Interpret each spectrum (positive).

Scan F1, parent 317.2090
55.055 136 C4H7+
68.050 323 C4H6N+
70.066 370 C4H8N+
81.034 105 C5H5O+
81.070 86 C6H9+
82.066 93 C5H8N+
84.045 100 C4H6NO+
84.081 999 C5H10N+
91.054 124 C7H7+
95.049 85 C6H7O+
104.107 146 C5H14NO+
114.055 963 C5H8NO2+
128.070 282 C6H10NO2+ (loss of C9H19NO3)
130.050 95 C5H8NO3+ (loss of C10H21NO2)
130.065 88 C9H8N+ (loss of C6H21NO5)
137.046 158 C4H9O5+ (loss of C11H20N2)
158.096 128 C11H12N+ (loss of C4H17NO5)
253.191 83 C14H25N2O2+ (loss of CH2O2 + H2O)
271.144 88
293.860 301
299.136 755
317.209 302 C15H29N2O5+ precursor
Assignment: C15H29N2O5+; most likely C15H28N2O5 as [M+H]+. No structure assigned. Likely class: Carboxylic acids and derivatives. This scan alone may not settle the call. (p = 0.90). tR 179 s.
Ranked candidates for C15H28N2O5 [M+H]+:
- 9-[[(5S)-5-amino-5-carboxypentyl]amino]-9-oxononanoic acid, NC(CCCCNC(=O)CCCCCCCC(=O)O)C(=O)O, p=0.28
- 9-[[(1S)-5-amino-1-carboxypentyl]amino]-9-oxononanoic acid, NCCCCC(NC(=O)CCCCCCCC(=O)O)C(=O)O (in silico), p=0.10
- not listed, p=0.62

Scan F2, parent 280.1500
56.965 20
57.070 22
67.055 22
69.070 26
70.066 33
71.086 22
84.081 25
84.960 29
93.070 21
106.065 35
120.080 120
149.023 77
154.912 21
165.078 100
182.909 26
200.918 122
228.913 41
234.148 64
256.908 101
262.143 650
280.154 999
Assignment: Likely inorganic or metal-containing ion. This scan alone may not settle the call. (p = 0.78). tR 179 s.

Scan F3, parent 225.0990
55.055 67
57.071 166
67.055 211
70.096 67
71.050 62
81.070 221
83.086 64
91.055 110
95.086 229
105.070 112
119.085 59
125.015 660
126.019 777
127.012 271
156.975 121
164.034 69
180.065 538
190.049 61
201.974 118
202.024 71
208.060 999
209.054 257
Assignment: By mass alone: 95.086 C7H11+, 91.055 C7H7+, 83.086 C6H11+, 81.070 C6H9+, 67.055 C5H7+, 57.071 C4H9+, 55.055 C4H7+. No confident formula. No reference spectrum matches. tR 180 s.

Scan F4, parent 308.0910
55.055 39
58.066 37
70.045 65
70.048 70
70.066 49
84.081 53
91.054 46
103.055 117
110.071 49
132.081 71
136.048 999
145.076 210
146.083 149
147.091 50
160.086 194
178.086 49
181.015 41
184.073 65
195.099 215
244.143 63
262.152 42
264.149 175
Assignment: By mass alone: 103.055 C8H7+, 84.081 C5H10N+. No confident formula. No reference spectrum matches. tR 180 s.

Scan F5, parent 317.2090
55.055 128 C4H7+
68.050 237 C4H6N+
70.066 245 C4H8N+
81.070 96 C6H9+
82.066 257 C5H8N+
83.061 272 C4H7N2+
84.045 730 C4H6NO+
84.081 803 C5H10N+
85.040 97 C3H5N2O+
88.040 115 C3H6NO2+
91.055 294 C7H7+
97.102 128 C7H13+
108.081 110 C7H10N+
114.055 999 C5H8NO2+
128.071 324 C6H10NO2+ (loss of C9H19NO3)
129.066 282 C5H9N2O2+ (loss of C10H20O3)
130.050 549 C5H8NO3+ (loss of C10H21NO2)
170.117 247 C9H16NO2+ (loss of C6H13NO3)
281.149 249
293.861 115
299.135 101
317.210 288 C15H29N2O5+ precursor
Assignment: Ion formula probably C15H29N2O5+. This scan alone may not settle the call. (p = 0.65). tR 180 s.
Ranked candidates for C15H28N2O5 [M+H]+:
- 9-[[(5S)-5-amino-5-carboxypentyl]amino]-9-oxononanoic acid, NC(CCCCNC(=O)CCCCCCCC(=O)O)C(=O)O, p=0.18
- 9-[[(1S)-5-amino-1-carboxypentyl]amino]-9-oxononanoic acid, NCCCCC(NC(=O)CCCCCCCC(=O)O)C(=O)O (in silico), p=0.05
- not listed, p=0.77

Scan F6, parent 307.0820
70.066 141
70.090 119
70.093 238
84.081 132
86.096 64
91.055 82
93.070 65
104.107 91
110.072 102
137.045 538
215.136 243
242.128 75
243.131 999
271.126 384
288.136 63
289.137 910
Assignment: By mass alone: 104.107 C5H14NO+, 93.070 C7H9+, 91.055 C7H7+, 86.096 C5H12N+, 84.081 C5H10N+, 70.066 C4H8N+. No confident formula. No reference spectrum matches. tR 181 s.

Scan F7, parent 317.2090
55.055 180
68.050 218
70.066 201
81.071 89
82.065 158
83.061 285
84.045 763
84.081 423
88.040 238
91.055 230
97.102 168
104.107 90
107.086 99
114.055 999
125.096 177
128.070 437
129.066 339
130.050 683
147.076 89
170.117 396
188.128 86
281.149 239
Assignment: By mass alone: 114.055 C5H8NO2+, 107.086 C8H11+, 104.107 C5H14NO+, 97.102 C7H13+, 91.055 C7H7+, 88.040 C3H6NO2+, 84.081 C5H10N+, 84.045 C4H6NO+, 83.061 C4H7N2+, 82.065 C5H8N+, 81.071 C6H9+, 70.066 C4H8N+, 68.050 C4H6N+, 55.055 C4H7+. Possible markers: 91.055 (benzyl or tropylium), 84.081 (lysine or pipecolate immonium), 84.045 (glutamate or glutamine fragment). No confident formula. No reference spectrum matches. tR 181 s.

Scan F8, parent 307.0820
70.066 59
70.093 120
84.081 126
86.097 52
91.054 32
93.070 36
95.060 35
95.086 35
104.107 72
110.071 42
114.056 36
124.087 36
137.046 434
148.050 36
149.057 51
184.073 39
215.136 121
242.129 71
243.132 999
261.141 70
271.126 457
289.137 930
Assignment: By mass alone: 104.107 C5H14NO+, 86.097 C5H12N+, 84.081 C5H10N+, 70.066 C4H8N+. No confident formula. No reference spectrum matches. tR 184 s.

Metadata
Sample origin: Papio
Instrument: Q Exactive
Preparation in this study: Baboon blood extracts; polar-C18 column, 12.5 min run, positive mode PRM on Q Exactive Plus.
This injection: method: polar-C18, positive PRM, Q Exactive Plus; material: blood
Project: Massive UTEP BB Pos PRM 04192019
MassIVE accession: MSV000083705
